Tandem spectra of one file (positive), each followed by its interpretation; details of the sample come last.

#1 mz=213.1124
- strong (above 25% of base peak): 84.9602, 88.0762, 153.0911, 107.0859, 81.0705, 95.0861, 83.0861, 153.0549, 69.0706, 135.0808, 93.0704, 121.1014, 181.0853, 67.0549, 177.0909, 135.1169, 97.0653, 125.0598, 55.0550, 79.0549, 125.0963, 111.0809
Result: Mass differences fit 2 H2O to 177.0909, C2H4O2 to 153.0911, C5H8O4 to 81.0705, C6H10O4 to 67.0549. Fragments with one fitting formula: 153.0549 C8H9O3+, 135.1169 C10H15+, 135.0808 C9H11O+, 125.0963 C8H13O+, 125.0598 C7H9O2+, 121.1014 C9H13+, 111.0809 C7H11O+, 107.0859 C8H11+, 97.0653 C6H9O+, 95.0861 C7H11+, 93.0704 C7H9+, 88.0762 C4H10NO+, 83.0861 C6H11+, 81.0705 C6H9+, 79.0549 C6H7+, 69.0706 C5H9+, 67.0549 C5H7+. No formula scored well. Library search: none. RT 1.3 min.

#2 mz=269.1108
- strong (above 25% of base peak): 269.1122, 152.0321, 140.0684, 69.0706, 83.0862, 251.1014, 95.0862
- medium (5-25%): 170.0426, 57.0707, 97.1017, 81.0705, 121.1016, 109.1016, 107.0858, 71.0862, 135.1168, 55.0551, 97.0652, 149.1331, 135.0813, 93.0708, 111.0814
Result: Ion C10H18N2NaO5+, likely [M+Na]+ of C10H18N2O5; structure open. This scan alone may not settle the call. RT 1.4 min.
Assigned peaks: m/z 55.0551 C4H7+; m/z 57.0707 C4H9+; m/z 69.0706 C5H9+; m/z 71.0862 C5H11+; m/z 81.0705 C6H9+; m/z 83.0862 C6H11+; m/z 93.0708 C7H9+; m/z 95.0862 C7H11+; m/z 97.0652 C6H9O+; m/z 97.1017 C7H13+; m/z 107.0858 C8H11+; m/z 109.1016 C8H13+; m/z 111.0814 C7H11O+; m/z 121.1016 C9H13+; m/z 135.0813 C9H11O+; m/z 135.1168 C10H15+; m/z 140.0684 C5H11NNaO2+; m/z 152.0321 C5H7NNaO3+; m/z 170.0426 C5H9NNaO4+ (C5H9NO lost); m/z 251.1014 C10H16N2NaO4+ (H2O lost); m/z 269.1122 precursor
Chance of each structure for C10H18N2O5 [M+Na]+: gamma-glutamylvaline, CC(C)C(NC(=O)CCC(N)C(=O)O)C(=O)O: 7%; CC(C)C(N)C(=O)OC(=O)CCC(N)C(=O)O: 5%; something else: 88%

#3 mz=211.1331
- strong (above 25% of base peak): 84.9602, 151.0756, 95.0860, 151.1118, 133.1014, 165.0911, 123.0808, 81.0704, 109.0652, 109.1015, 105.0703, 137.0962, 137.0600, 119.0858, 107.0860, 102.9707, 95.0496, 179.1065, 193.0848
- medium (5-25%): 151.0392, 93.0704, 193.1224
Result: Ion C12H19O3+, likely [M+H]+ of C12H18O3; structure open. RT 1.4 min.
Assigned peaks: m/z 81.0704 C6H9+; m/z 93.0704 C7H9+; m/z 95.0496 C6H7O+; m/z 95.0860 C7H11+; m/z 105.0703 C8H9+; m/z 107.0860 C8H11+; m/z 109.0652 C7H9O+; m/z 109.1015 C8H13+; m/z 119.0858 C9H11+ (C3H8O3 lost); m/z 123.0808 C8H11O+ (C4H8O2 lost); m/z 133.1014 C10H13+ (C2H6O3 lost); m/z 137.0600 C8H9O2+ (C4H10O lost); m/z 137.0962 C9H13O+ (C3H6O2 lost); m/z 151.0756 C9H11O2+ (C3H8O lost); m/z 151.1118 C10H15O+ (C2H4O2 lost); m/z 165.0911 C10H13O2+ (C2H6O lost); m/z 179.1065 C11H15O2+ (CH4O lost); m/z 193.1224 C12H17O2+ (H2O lost)

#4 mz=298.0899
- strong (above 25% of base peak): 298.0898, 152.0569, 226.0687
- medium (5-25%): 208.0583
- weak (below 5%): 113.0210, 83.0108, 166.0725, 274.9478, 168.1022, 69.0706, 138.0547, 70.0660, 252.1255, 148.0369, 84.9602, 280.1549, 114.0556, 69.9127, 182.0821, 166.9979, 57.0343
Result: Ion C11H17NNaO7+, likely [M+Na]+ of C11H17NO7; structure open. This scan alone may not settle the call. RT 1.5 min.
Assigned peaks: m/z 83.0108 C2H4NaO2+; m/z 113.0210 C3H6NaO3+; m/z 166.0725 C5H12NO5+; m/z 168.1022 C9H14NO2+; m/z 208.0583 C8H11NNaO4+ (C3H6O3 lost); m/z 226.0687 C8H13NNaO5+ (C3H4O2 lost); m/z 298.0898 precursor

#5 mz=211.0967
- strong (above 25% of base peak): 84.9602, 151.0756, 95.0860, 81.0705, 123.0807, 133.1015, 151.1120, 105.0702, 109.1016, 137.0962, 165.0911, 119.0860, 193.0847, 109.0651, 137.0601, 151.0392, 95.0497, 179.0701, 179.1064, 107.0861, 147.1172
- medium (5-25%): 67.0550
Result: Mass differences fit CH4O to 179.0701, CH2O2 to 165.0911, C2H4O2 to 151.0756, C2H2O3 to 137.0962. Fragments with one fitting formula: 151.1120 C10H15O+, 137.0962 C9H13O+, 137.0601 C8H9O2+, 133.1015 C10H13+, 123.0807 C8H11O+, 119.0860 C9H11+, 109.1016 C8H13+, 109.0651 C7H9O+, 107.0861 C8H11+, 105.0702 C8H9+, 95.0860 C7H11+, 95.0497 C6H7O+, 81.0705 C6H9+. No formula scored well. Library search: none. RT 1.5 min.

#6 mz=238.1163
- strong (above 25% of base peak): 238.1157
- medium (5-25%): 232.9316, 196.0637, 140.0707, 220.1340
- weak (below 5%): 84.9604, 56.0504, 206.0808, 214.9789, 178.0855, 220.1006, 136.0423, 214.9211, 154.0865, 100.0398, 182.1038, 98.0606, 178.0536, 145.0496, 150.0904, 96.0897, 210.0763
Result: Fragments with one fitting formula: 154.0865 C8H12NO2+, 140.0707 C7H10NO2+, 100.0398 C4H6NO2+, 98.0606 C5H8NO+. No formula scored well. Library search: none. RT 1.5 min.

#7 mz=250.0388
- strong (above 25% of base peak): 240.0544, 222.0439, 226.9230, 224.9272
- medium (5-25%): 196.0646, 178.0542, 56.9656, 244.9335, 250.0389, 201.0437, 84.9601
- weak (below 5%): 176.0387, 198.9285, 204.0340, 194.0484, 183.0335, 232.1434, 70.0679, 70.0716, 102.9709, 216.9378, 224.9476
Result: Probably not a sample metabolite as such: calcium adduct ion, CaC10H12NO4+. RT 1.5 min.

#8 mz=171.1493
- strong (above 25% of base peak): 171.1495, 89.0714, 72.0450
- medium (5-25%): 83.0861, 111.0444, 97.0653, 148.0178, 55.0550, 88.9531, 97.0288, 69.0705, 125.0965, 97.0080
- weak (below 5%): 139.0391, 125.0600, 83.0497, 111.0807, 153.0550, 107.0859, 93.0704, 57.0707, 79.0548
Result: Ion C9H19N2O+, likely [M+H]+ of C9H18N2O; structure open. RT 1.6 min.
Assigned peaks: m/z 55.0550 C4H7+; m/z 57.0707 C4H9+; m/z 69.0705 C5H9+; m/z 72.0450 C3H6NO+ (C6H13N lost); m/z 79.0548 C6H7+ (C3H12N2O lost); m/z 83.0497 C5H7O+ (C4H12N2 lost); m/z 83.0861 C6H11+ (C3H8N2O lost); m/z 89.0714 C3H9N2O+ (C6H10 lost); m/z 93.0704 C7H9+ (C2H10N2O lost); m/z 97.0653 C6H9O+ (C3H10N2 lost); m/z 107.0859 C8H11+ (CH8N2O lost); m/z 111.0807 C7H11O+ (C2H8N2 lost); m/z 125.0965 C8H13O+ (CH6N2 lost); m/z 171.1495 precursor
Chance of each structure for C9H18N2O [M+H]+: 3-Cyclohexyl-1,1-dimethylurea, CN(C)C(=O)NC1CCCCC1: 33%; something else: 67%

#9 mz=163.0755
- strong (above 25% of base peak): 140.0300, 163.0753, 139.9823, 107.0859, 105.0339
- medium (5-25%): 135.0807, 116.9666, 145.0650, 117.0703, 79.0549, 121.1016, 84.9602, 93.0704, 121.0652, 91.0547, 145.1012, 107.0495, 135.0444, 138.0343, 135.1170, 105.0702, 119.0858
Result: Ion C10H11O2+, likely [M+H]+ of C10H10O2; structure open. RT 1.7 min.

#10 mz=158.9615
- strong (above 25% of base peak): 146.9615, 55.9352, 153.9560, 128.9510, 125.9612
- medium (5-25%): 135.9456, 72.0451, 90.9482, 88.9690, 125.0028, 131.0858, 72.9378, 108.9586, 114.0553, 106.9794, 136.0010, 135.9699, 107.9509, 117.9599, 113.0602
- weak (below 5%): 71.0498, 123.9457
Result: Probably not a sample metabolite as such: iron adduct ion, FeC3H5NO3+. RT 1.8 min.

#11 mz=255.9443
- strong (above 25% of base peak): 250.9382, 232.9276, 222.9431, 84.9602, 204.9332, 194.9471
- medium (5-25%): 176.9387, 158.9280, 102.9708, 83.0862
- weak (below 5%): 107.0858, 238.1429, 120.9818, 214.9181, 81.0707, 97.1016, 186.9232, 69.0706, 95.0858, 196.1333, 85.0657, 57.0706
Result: Reads as inorganic or metal-containing ion. RT 1.8 min.

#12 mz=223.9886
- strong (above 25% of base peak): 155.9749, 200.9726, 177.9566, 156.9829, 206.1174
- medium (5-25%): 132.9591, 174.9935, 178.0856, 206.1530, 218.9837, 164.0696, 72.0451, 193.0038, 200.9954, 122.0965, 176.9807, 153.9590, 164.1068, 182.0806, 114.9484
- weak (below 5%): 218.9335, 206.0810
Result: Reads as inorganic or metal-containing ion. RT 1.8 min.

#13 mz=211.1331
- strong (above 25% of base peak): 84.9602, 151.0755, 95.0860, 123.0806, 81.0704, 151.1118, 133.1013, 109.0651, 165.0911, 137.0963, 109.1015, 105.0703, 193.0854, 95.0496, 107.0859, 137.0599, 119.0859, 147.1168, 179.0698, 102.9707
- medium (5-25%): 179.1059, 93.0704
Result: Ion C12H19O3+, likely [M+H]+ of C12H18O3; structure open. RT 1.8 min.
Assigned peaks: m/z 81.0704 C6H9+; m/z 93.0704 C7H9+; m/z 95.0496 C6H7O+; m/z 95.0860 C7H11+; m/z 105.0703 C8H9+; m/z 107.0859 C8H11+; m/z 109.0651 C7H9O+; m/z 109.1015 C8H13+; m/z 119.0859 C9H11+ (C3H8O3 lost); m/z 123.0806 C8H11O+ (C4H8O2 lost); m/z 133.1013 C10H13+ (C2H6O3 lost); m/z 137.0599 C8H9O2+ (C4H10O lost); m/z 137.0963 C9H13O+ (C3H6O2 lost); m/z 147.1168 C11H15+ (CH2O2 + H2O lost); m/z 151.0755 C9H11O2+ (C3H8O lost); m/z 151.1118 C10H15O+ (C2H4O2 lost); m/z 165.0911 C10H13O2+ (C2H6O lost)

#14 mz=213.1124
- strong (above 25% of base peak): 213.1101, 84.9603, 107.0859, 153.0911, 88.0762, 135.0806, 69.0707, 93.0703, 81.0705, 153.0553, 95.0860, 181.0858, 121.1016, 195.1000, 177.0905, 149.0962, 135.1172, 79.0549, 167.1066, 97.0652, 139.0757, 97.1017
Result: Mass differences fit CH4O to 181.0858, 2 H2O to 177.0905, C2H4O2 to 153.0911, C5H8O4 to 81.0705. Fragments with one fitting formula: 153.0553 C8H9O3+, 149.0962 C10H13O+, 135.1172 C10H15+, 135.0806 C9H11O+, 121.1016 C9H13+, 107.0859 C8H11+, 97.1017 C7H13+, 97.0652 C6H9O+, 95.0860 C7H11+, 93.0703 C7H9+, 88.0762 C4H10NO+, 81.0705 C6H9+, 79.0549 C6H7+. No formula scored well. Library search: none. RT 1.9 min.

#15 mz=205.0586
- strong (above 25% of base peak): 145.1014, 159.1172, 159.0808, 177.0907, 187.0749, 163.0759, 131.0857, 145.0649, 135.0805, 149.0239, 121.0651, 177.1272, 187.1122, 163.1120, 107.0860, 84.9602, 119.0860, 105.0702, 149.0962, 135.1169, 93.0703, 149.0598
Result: No formula scored well. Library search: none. RT 1.9 min.

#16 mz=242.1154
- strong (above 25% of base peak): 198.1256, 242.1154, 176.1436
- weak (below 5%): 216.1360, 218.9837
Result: Best ion formula, uncertain: C13H17NNaO2+. RT 1.9 min.
Assigned peaks: m/z 198.1256 C12H17NNa+ (CO2 lost); m/z 242.1154 precursor

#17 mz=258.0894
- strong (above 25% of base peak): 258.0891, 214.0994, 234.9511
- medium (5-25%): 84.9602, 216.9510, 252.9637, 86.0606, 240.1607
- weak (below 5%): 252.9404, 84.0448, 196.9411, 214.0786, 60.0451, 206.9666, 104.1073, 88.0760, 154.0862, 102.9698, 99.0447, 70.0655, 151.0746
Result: Mass differences fit CO2 to 214.0994. Fragments with one fitting formula: 86.0606 C4H8NO+. No formula scored well. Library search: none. RT 2.0 min.

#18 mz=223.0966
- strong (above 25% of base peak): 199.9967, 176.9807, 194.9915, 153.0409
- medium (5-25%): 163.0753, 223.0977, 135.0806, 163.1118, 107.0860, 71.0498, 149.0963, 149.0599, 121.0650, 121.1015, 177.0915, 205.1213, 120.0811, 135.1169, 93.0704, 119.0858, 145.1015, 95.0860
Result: Mass differences fit CH2O2 to 177.0915, C2H4O2 to 163.0753, C2H2O3 to 149.0963. Fragments with one fitting formula: 163.1118 C11H15O+, 149.0963 C10H13O+, 145.1015 C11H13+, 135.1169 C10H15+, 135.0806 C9H11O+, 121.1015 C9H13+, 121.0650 C8H9O+, 120.0811 C8H10N+, 119.0858 C9H11+, 107.0860 C8H11+, 95.0860 C7H11+, 93.0704 C7H9+, 71.0498 C4H7O+. No formula scored well. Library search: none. RT 2.0 min.

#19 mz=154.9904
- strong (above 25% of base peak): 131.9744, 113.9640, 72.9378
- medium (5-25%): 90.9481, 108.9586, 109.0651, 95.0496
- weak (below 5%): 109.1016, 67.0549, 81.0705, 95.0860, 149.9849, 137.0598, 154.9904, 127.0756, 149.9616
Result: Reads as inorganic or metal-containing ion. RT 2.0 min.

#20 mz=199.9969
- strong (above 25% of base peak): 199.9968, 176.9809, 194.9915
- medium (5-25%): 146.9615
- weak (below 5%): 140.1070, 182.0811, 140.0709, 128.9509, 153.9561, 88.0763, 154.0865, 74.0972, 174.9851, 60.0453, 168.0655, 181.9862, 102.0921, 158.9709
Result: Reads as inorganic or metal-containing ion. RT 2.1 min.

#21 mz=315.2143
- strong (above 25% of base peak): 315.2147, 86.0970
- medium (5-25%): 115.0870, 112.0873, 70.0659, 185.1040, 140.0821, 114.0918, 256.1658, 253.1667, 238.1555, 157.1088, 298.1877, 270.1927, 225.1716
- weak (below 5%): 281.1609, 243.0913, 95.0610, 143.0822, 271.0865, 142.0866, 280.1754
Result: Ion C13H27N6O3+, likely [M+H]+ of C13H26N6O3; structure open. Likely class: Carboxylic acids and derivatives. RT 2.1 min.
Assigned peaks: m/z 70.0659 C4H8N+; m/z 86.0970 C5H12N+; m/z 95.0610 C5H7N2+; m/z 112.0873 C5H10N3+; m/z 114.0918 C6H12NO+; m/z 115.0870 C5H11N2O+; m/z 140.0821 C6H10N3O+; m/z 142.0866 C7H12NO2+; m/z 143.0822 C6H11N2O2+; m/z 157.1088 C6H13N4O+; m/z 185.1040 C7H13N4O2+; m/z 225.1716 C11H21N4O+ (C2H6N2O2 lost); m/z 238.1555 C12H20N3O2+ (CH7N3O lost); m/z 253.1667 C12H21N4O2+ (CH6N2O lost); m/z 256.1658 C12H22N3O3+ (CH5N3 lost); m/z 270.1927 C12H24N5O2+ (CH3NO lost); m/z 298.1877 C13H24N5O3+ (NH3 lost); m/z 315.2147 precursor

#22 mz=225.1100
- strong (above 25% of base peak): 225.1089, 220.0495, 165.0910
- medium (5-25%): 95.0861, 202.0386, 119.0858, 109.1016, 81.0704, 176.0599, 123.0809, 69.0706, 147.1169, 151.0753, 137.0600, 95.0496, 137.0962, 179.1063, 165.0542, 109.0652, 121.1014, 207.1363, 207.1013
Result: Fragments with one fitting formula: 109.1016 C8H13+, 95.0861 C7H11+, 81.0704 C6H9+, 69.0706 C5H9+. No formula scored well. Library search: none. RT 2.3 min.

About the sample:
Source given for the study: environmental samples
Sample metadata: material: algae extract; extract: PPL solid-phase extraction; method: laboratory 7
Title: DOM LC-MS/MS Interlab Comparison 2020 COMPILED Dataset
